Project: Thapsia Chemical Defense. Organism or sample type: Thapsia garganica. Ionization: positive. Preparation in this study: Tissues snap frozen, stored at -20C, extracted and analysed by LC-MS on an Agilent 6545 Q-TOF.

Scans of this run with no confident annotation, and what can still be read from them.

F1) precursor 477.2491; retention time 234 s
{"mzs": [43.017, 43.054, 57.070, 85.100, 86.103, 102.047, 113.095, 116.072, 121.065, 143.085, 147.080, 157.066, 160.089, 161.096, 171.080, 174.100, 185.096, 187.075, 189.091, 197.097, 199.076, 205.085, 213.091, 215.109, 217.087, 231.100, 233.078, 241.088, 251.091, 251.123, 259.094, 277.107, 278.113, 305.266, 363.178, 417.264], "intensities": [27, 65, 51, 65, 12, 14, 26, 10, 13, 85, 19, 13, 14, 85, 70, 12, 34, 21, 67, 13, 54, 28, 44, 50, 53, 55, 11, 23, 100, 29, 28, 95, 22, 67, 14, 34], "assignment": ["C2H3O+", "C3H7+", "C4H9+", "C6H13+", "", "C8H6+•", "C7H13O+", "", "C8H9O+", "C11H11+", "C10H11O+", "", "C11H12O+•", "C11H13O+", "C12H11O+", "", "C13H13O+", "C12H11O2+", "C12H13O2+", "C14H13O+", "C13H11O2+", "C12H13O3+", "C14H13O2+", "", "C13H13O3+", "C14H15O3+", "", "", "C13H15O5+", "", "", "C15H17O5+", "C15H18O5+•", "", "C20H27O6+", ""]}
Annotation: Best ion formula, uncertain: C26H37O8+. May be an in-source fragment.

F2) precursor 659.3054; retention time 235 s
{"mzs": [43.017, 43.053, 55.054, 57.069, 83.049, 125.057, 143.085, 146.072, 147.080, 148.084, 155.084, 159.079, 161.095, 171.080, 172.089, 173.095, 185.096, 185.133, 188.082, 189.090, 195.081, 199.075, 203.106, 205.086, 213.091, 215.106, 231.101, 233.080, 241.086, 259.095, 277.105, 281.078, 281.112, 323.161, 367.189, 387.140], "intensities": [27, 20, 31, 15, 49, 15, 32, 10, 20, 10, 25, 15, 48, 50, 11, 12, 27, 9, 18, 100, 21, 25, 16, 25, 77, 15, 79, 11, 16, 19, 29, 14, 10, 20, 11, 17], "assignment": ["C2H3O+", "C3H7+", "C4H7+", "C4H9+", "C5H7O+", "C5H10NaO2+", "C11H11+", "C10H10O+•", "C10H11O+", "", "C12H11+", "C11H11O+", "C11H13O+", "C12H11O+", "C12H12O+•", "C12H13O+", "C13H13O+", "C14H17+", "C12H12O2+•", "C12H13O2+", "C14H11O+", "C13H11O2+", "C13H15O2+", "C12H13O3+", "C14H13O2+", "C14H15O2+", "C14H15O3+", "C13H13O4+", "C15H13O3+", "", "", "C15H14NaO4+", "", "", "", ""]}
Annotation: Ion C33H48NaO12+, likely [M+Na]+ of C33H48O12; structure open. This scan alone may not settle the call.
Ranked candidates for C33H48O12 [M+Na]+: CC=C(C)C(=O)OC1C(C)=C2C(C1OC(=O)CCCCCC)C(C)(OC(C)=O)CC(OC(=O)CCC)C1(O)C2OC(=O)C1(C)O (in silico) 0.08 | CC=C(C)C(=O)OC1C(C)=C2C(C1OC(=O)CCCCCCC)C(C)(OC(C)=O)CC(OC(=O)CC)C1(O)C2OC(=O)C1(C)O 0.06 | CC=C(C)C(=O)OC1C(C)=C2C(C1OC(=O)CCCCC)C(C)(OC(C)=O)CC(OC(=O)CCC)C1(O)C2OC2OCOC21C 0.04 | not listed 0.82

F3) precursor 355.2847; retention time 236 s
{"mzs": [55.054, 57.034, 57.069, 67.054, 69.069, 71.085, 73.047, 79.055, 81.069, 83.085, 85.028, 85.099, 87.044, 91.054, 93.070, 95.085, 97.101, 105.068, 107.085, 109.101, 119.083, 121.101, 123.116, 133.100, 137.095, 149.132, 151.148, 161.132, 163.148, 175.147, 181.157, 201.184, 207.174, 245.226, 263.236, 355.281], "intensities": [30, 12, 34, 50, 18, 8, 10, 9, 68, 37, 7, 7, 7, 14, 21, 70, 16, 11, 26, 58, 15, 31, 12, 18, 7, 24, 11, 28, 32, 14, 13, 6, 11, 41, 35, 100], "assignment": ["C4H7+", "C3H5O+", "C4H9+", "C5H7+", "C5H9+", "C5H11+", "", "C6H7+", "C6H9+", "C6H11+", "C4H5O2+", "", "C4H7O2+", "C7H7+", "C7H9+", "C7H11+", "C7H13+", "", "C8H11+", "C8H13+", "", "C9H13+", "C9H15+", "C10H13+", "C9H13O+", "C11H17+", "C11H19+", "C12H17+", "C12H19+", "C13H19+", "C12H21O+", "C12H25O2+", "C14H23O+", "C18H29+", "C18H31O+ (C3H8O3 lost)", "C21H39O4+ precursor"]}
Annotation: Ion C21H39O4+, likely [M+H]+ of C21H38O4; structure open.

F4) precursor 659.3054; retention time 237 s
{"mzs": [55.053, 71.049, 111.029, 171.079, 181.083, 193.062, 204.036, 213.163, 217.087, 223.127, 231.101, 237.087, 237.147, 277.108, 281.109, 283.190, 295.130, 309.145, 309.182, 323.159, 337.175, 347.144, 367.188, 369.129, 373.124, 377.195, 384.149, 401.155, 455.167, 455.241, 483.196, 499.230, 500.231, 559.250, 599.281, 659.303], "intensities": [4, 3, 4, 3, 3, 3, 4, 3, 4, 6, 8, 3, 4, 4, 5, 4, 5, 7, 5, 3, 3, 4, 5, 6, 8, 4, 3, 6, 5, 3, 5, 30, 4, 14, 28, 100], "assignment": ["", "C4H7O+", "C2H7O5+", "C12H11O+", "C8H14NaO3+", "C12H10NaO+", "", "C16H21+", "", "", "C14H15O3+", "C14H14NaO2+", "", "C15H17O5+", "", "C16H27O4+", "C17H20NaO3+", "C18H22NaO3+", "", "C19H24NaO3+", "C20H26NaO3+", "", "", "C19H22NaO6+", "C18H22NaO7+", "", "", "C20H26NaO7+", "C23H28NaO8+", "", "C25H32NaO8+", "", "", "", "C31H44NaO10+ (C2H4O2 lost)", "C33H48NaO12+ precursor"]}
Annotation: Ion C33H48NaO12+, likely [M+Na]+ of C33H48O12; structure open. This scan alone may not settle the call.
Ranked candidates for C33H48O12 [M+Na]+: CC=C(C)C(=O)OC1C(C)=C2C(C1OC(=O)CCCCCC)C(C)(OC(C)=O)CC(OC(=O)CCC)C1(O)C2OC(=O)C1(C)O (in silico) 0.08 | CC=C(C)C(=O)OC1C(C)=C2C(C1OC(=O)CCCCCCC)C(C)(OC(C)=O)CC(OC(=O)CC)C1(O)C2OC(=O)C1(C)O 0.06 | CC=C(C)C(=O)OC1C(C)=C2C(C1OC(=O)CCCCC)C(C)(OC(C)=O)CC(OC(=O)CCC)C1(O)C2OC2OCOC21C 0.04 | not listed 0.82

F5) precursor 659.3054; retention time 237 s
{"mzs": [43.017, 57.070, 69.071, 87.043, 105.070, 121.100, 125.060, 127.109, 131.085, 143.082, 147.080, 160.089, 161.097, 171.103, 173.095, 189.090, 202.115, 207.102, 213.090, 215.106, 231.100, 233.079, 233.121, 249.111, 259.090, 261.108, 267.207, 277.102, 295.127, 315.177, 333.107, 349.164, 377.195, 387.142, 401.151, 479.239], "intensities": [22, 22, 27, 26, 29, 29, 29, 29, 32, 22, 17, 25, 25, 27, 29, 95, 27, 21, 100, 34, 42, 35, 26, 70, 29, 27, 24, 19, 20, 20, 20, 25, 30, 25, 25, 21], "assignment": ["", "C4H9+", "C5H9+", "C4H7O2+", "C8H9+", "C9H13+", "C7H9O2+", "", "C10H11+", "", "C10H11O+", "C11H12O+•", "", "C9H15O3+", "C12H13O+", "C12H13O2+", "", "C12H15O3+", "C14H13O2+", "C14H15O2+", "", "", "", "", "", "C13H18NaO4+", "", "C22H13+", "", "C14H28NaO6+", "C19H18NaO4+", "C19H25O6+", "", "", "", "C27H36NaO6+"]}
Annotation: Ion C33H48NaO12+, likely [M+Na]+ of C33H48O12; structure open. This scan alone may not settle the call.
Ranked candidates for C33H48O12 [M+Na]+: CC=C(C)C(=O)OC1C(C)=C2C(C1OC(=O)CCCCCC)C(C)(OC(C)=O)CC(OC(=O)CCC)C1(O)C2OC(=O)C1(C)O (in silico) 0.08 | CC=C(C)C(=O)OC1C(C)=C2C(C1OC(=O)CCCCCCC)C(C)(OC(C)=O)CC(OC(=O)CC)C1(O)C2OC(=O)C1(C)O 0.06 | CC=C(C)C(=O)OC1C(C)=C2C(C1OC(=O)CCCCC)C(C)(OC(C)=O)CC(OC(=O)CCC)C1(O)C2OC2OCOC21C 0.04 | not listed 0.82

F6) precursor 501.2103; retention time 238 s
{"mzs": [55.056, 69.034, 83.049, 83.083, 84.053, 84.088, 191.070, 198.118, 221.091, 235.097, 249.113, 251.104, 277.073, 277.106, 277.211, 291.123, 291.186, 292.124, 339.157, 357.164, 376.903, 379.175, 401.156, 401.233, 401.423, 401.690, 402.074, 402.159, 413.157, 483.213, 501.209], "intensities": [2, 2, 15, 1, 1, 2, 2, 1, 1, 2, 1, 5, 2, 23, 1, 17, 1, 2, 2, 4, 1, 2, 28, 1, 1, 1, 1, 3, 1, 2, 100], "assignment": ["", "C4H5O+", "C5H7O+", "", "", "", "C11H11O3+", "", "", "C13H15O4+", "", "C15H16NaO2+", "", "C15H17O5+", "", "C16H19O5+", "", "", "C19H24NaO4+", "C19H26NaO5+", "", "", "", "", "", "", "", "", "", "", "C25H34NaO9+ precursor"]}
Annotation: Ion C25H34NaO9+, likely [M+Na]+ of C25H34O9; structure open.

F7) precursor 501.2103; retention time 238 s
{"mzs": [41.037, 55.054, 57.069, 69.033, 69.065, 78.877, 83.049, 83.096, 95.086, 155.010, 169.082, 170.089, 179.042, 184.072, 191.070, 195.136, 211.093, 229.044, 233.079, 235.096, 236.100, 251.099, 265.137, 277.107, 277.168, 278.331, 291.122, 293.182, 299.088, 313.105, 357.163, 399.422, 401.157, 401.421, 401.712, 501.206], "intensities": [3, 22, 3, 67, 2, 2, 100, 3, 2, 2, 4, 4, 3, 3, 8, 7, 13, 4, 3, 19, 2, 7, 3, 90, 2, 3, 37, 6, 26, 4, 3, 2, 86, 3, 2, 15], "assignment": ["", "C4H7+", "", "C4H5O+", "", "", "C5H7O+", "", "", "", "", "", "", "", "C11H11O3+", "C10H20NaO2+", "C9H16NaO4+", "", "", "C13H15O4+", "", "", "", "C15H17O5+", "", "", "C16H19O5+", "", "C15H16NaO5+", "", "", "", "", "", "", "C25H34NaO9+ precursor"]}
Annotation: Ion C25H34NaO9+, likely [M+Na]+ of C25H34O9; structure open.

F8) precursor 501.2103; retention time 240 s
{"mzs": [45.032, 69.033, 83.049, 83.077, 85.065, 210.113, 231.101, 233.080, 235.094, 251.102, 259.095, 269.115, 277.107, 277.213, 291.121, 292.727, 313.100, 313.211, 357.166, 375.658, 399.285, 400.345, 401.158, 401.227, 401.671, 402.160, 468.279, 484.315, 499.030, 501.209], "intensities": [1, 6, 11, 1, 1, 2, 2, 2, 2, 1, 1, 2, 32, 1, 10, 1, 2, 1, 4, 1, 1, 1, 20, 1, 1, 2, 1, 1, 1, 100], "assignment": ["", "C4H5O+", "C5H7O+", "", "C5H9O+", "", "C14H15O3+", "C13H13O4+", "C11H16NaO4+", "", "", "C15H18NaO3+", "C15H17O5+", "", "", "", "", "", "C19H26NaO5+", "", "", "", "", "", "", "", "", "", "", "C25H34NaO9+ precursor"]}
Annotation: Ion C25H34NaO9+, likely [M+Na]+ of C25H34O9; structure open.

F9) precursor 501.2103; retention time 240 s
{"mzs": [55.054, 69.033, 70.037, 83.049, 83.096, 85.064, 133.062, 191.067, 191.147, 199.145, 235.094, 235.151, 236.095, 251.103, 277.106, 277.191, 280.137, 291.122, 292.120, 297.127, 299.087, 313.104, 326.723, 349.237, 353.185, 357.167, 371.250, 385.139, 399.140, 401.157, 401.249, 402.120, 402.157, 455.212, 469.289, 501.211], "intensities": [4, 67, 4, 57, 2, 4, 5, 10, 2, 3, 26, 2, 3, 6, 100, 3, 4, 20, 2, 3, 6, 5, 2, 3, 6, 3, 6, 2, 3, 67, 2, 2, 9, 4, 5, 16], "assignment": ["C4H7+", "C4H5O+", "", "C5H7O+", "", "C5H9O+", "C7H10NaO+", "C9H12NaO3+", "", "", "", "", "", "C15H16NaO2+", "", "", "", "C16H19O5+", "", "", "C15H16NaO5+", "C16H18NaO5+", "", "", "", "", "", "", "", "", "", "", "", "", "", "C25H34NaO9+ precursor"]}
Annotation: Ion C25H34NaO9+, likely [M+Na]+ of C25H34O9; structure open.

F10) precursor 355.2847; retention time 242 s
{"mzs": [43.053, 55.053, 57.070, 67.054, 69.070, 71.085, 73.046, 81.069, 83.086, 93.069, 95.085, 97.064, 97.101, 99.080, 105.069, 107.085, 109.101, 111.116, 113.096, 121.102, 123.116, 133.100, 135.116, 137.132, 147.116, 149.132, 151.148, 161.132, 163.147, 165.165, 175.148, 189.163, 245.226, 263.236, 337.274, 355.281], "intensities": [14, 9, 19, 47, 25, 12, 10, 100, 21, 23, 80, 14, 27, 11, 9, 22, 68, 9, 12, 18, 41, 25, 23, 16, 10, 29, 13, 15, 21, 9, 9, 13, 38, 60, 17, 24], "assignment": ["C3H7+", "", "C4H9+", "C5H7+", "C5H9+", "C5H11+", "", "C6H9+", "C6H11+", "C7H9+", "C7H11+", "C6H9O+", "C7H13+", "C6H11O+", "C8H9+", "C8H11+", "C8H13+", "C8H15+", "C7H13O+", "C9H13+", "C9H15+", "C10H13+", "C10H15+", "C10H17+", "C11H15+", "C11H17+", "C11H19+", "C12H17+", "C12H19+", "", "C13H19+", "C14H21+", "C18H29+", "C18H31O+ (C3H8O3 lost)", "C21H37O3+ (H2O lost)", "C21H39O4+ precursor"]}
Annotation: Ion C21H39O4+, likely [M+H]+ of C21H38O4; structure open.

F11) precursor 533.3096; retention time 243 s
{"mzs": [42.041, 43.017, 43.053, 71.084, 73.045, 79.054, 83.048, 91.053, 109.024, 109.064, 110.051, 125.060, 143.084, 145.100, 153.091, 155.085, 159.114, 161.095, 171.114, 173.095, 173.132, 179.067, 183.117, 187.111, 193.081, 199.110, 201.127, 229.124, 243.139, 251.092, 259.094, 283.130, 283.291, 284.133, 371.182, 389.194], "intensities": [12, 6, 9, 12, 8, 4, 9, 7, 11, 9, 6, 5, 6, 15, 4, 6, 9, 14, 6, 7, 5, 13, 15, 30, 8, 9, 9, 8, 10, 7, 10, 100, 4, 21, 6, 8], "assignment": ["", "C2H3O+", "C3H7+", "", "", "", "C5H7O+", "", "", "C7H9O+", "", "C7H9O2+", "", "C11H13+", "C9H13O2+", "C12H11+", "", "C11H13O+", "", "C12H13O+", "C13H17+", "", "C14H15+", "C13H15O+", "", "", "C14H17O+", "", "C16H19O2+", "C13H15O5+", "C15H15O4+", "C18H19O3+", "", "", "", "C22H29O6+"]}
Annotation: Best ion formula, uncertain: C30H45O8+. This scan alone may not settle the call.

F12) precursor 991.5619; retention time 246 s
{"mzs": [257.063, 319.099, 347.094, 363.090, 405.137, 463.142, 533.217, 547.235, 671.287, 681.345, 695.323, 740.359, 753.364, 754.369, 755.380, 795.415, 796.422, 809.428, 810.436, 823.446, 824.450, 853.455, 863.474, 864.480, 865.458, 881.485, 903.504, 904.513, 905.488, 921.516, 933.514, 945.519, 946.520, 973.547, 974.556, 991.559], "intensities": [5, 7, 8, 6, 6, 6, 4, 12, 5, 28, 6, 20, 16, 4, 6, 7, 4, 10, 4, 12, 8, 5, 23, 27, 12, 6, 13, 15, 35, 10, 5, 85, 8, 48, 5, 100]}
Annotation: Losses from the precursor: H2O to 973.547, C2H6O to 945.519.

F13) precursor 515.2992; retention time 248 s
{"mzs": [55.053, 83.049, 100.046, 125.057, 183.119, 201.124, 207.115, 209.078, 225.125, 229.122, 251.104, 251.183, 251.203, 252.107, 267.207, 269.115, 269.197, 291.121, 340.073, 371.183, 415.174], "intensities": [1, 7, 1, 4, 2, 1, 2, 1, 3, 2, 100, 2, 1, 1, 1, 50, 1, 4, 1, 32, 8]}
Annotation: Ranked ion formulas (unconfirmed): C28H44NaO7+ (score 0.17, explains 88%).

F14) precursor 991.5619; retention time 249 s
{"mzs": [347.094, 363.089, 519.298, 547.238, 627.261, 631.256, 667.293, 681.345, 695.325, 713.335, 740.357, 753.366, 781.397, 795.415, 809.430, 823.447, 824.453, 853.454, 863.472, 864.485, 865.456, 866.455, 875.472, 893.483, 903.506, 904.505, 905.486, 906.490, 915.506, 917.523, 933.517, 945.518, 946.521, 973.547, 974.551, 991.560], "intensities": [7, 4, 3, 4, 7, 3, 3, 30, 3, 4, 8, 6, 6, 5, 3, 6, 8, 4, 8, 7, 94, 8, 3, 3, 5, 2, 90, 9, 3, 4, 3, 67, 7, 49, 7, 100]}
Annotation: Losses from the precursor: H2O to 973.547, C2H6O to 945.518.

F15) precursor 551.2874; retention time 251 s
{"mzs": [43.018, 43.054, 57.070, 71.049, 109.101, 125.059, 128.062, 129.069, 143.086, 145.064, 147.080, 153.070, 157.065, 157.101, 160.088, 161.096, 169.064, 171.080, 172.088, 173.096, 185.096, 187.075, 188.083, 189.091, 190.098, 199.075, 203.106, 205.086, 207.101, 213.091, 217.086, 231.101, 233.081, 249.111, 251.091, 277.107], "intensities": [47, 10, 100, 5, 7, 5, 8, 4, 39, 6, 23, 5, 4, 4, 26, 34, 5, 19, 10, 8, 9, 6, 5, 53, 4, 11, 11, 17, 6, 15, 9, 24, 5, 6, 18, 4], "assignment": ["C2H3O+", "C3H7+", "C4H9+", "C4H7O+", "C8H13+", "C7H9O2+", "", "C10H9+", "C11H11+", "C10H9O+", "C10H11O+", "C12H9+", "", "C12H13+", "C11H12O+•", "C11H13O+", "C12H9O+", "C12H11O+", "C12H12O+•", "C12H13O+", "C13H13O+", "C12H11O2+", "", "C12H13O2+", "", "C13H11O2+", "C13H15O2+", "C12H13O3+", "C12H15O3+", "C14H13O2+", "C13H13O3+", "C14H15O3+", "C13H13O4+", "C14H17O4+", "C13H15O5+", "C15H17O5+"]}
Annotation: Best ion formula, uncertain: C29H43O10+.

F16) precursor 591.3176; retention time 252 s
{"mzs": [55.054, 83.049, 83.094, 143.085, 169.064, 170.073, 171.081, 189.091, 199.075, 205.085, 213.091, 215.107, 217.085, 231.101, 241.086, 243.138, 249.112, 259.097, 269.115, 271.137, 277.107, 301.143, 319.155, 333.134, 337.165, 347.149, 359.149, 365.160, 377.157, 377.195, 447.202, 448.208, 465.213, 466.218, 491.265, 591.318], "intensities": [12, 100, 4, 18, 3, 3, 6, 10, 7, 5, 14, 11, 5, 42, 3, 4, 7, 35, 2, 2, 9, 4, 21, 3, 12, 11, 20, 11, 3, 3, 48, 3, 32, 3, 13, 5], "assignment": ["C4H7+", "C5H7O+", "", "C11H11+", "", "", "C12H11O+", "C12H13O2+", "C13H11O2+", "C12H13O3+", "C14H13O2+", "C14H15O2+", "C13H13O3+", "C14H15O3+", "", "C16H19O2+", "C14H17O4+", "C15H15O4+", "", "", "C15H17O5+", "", "C18H23O5+", "", "C18H25O6+", "C19H23O6+", "C20H23O6+", "C19H25O7+", "", "", "C24H31O8+", "", "C24H33O9+", "", "C27H39O8+", "C32H47O10+ precursor"]}
Annotation: Best ion formula, uncertain: C32H47O10+.
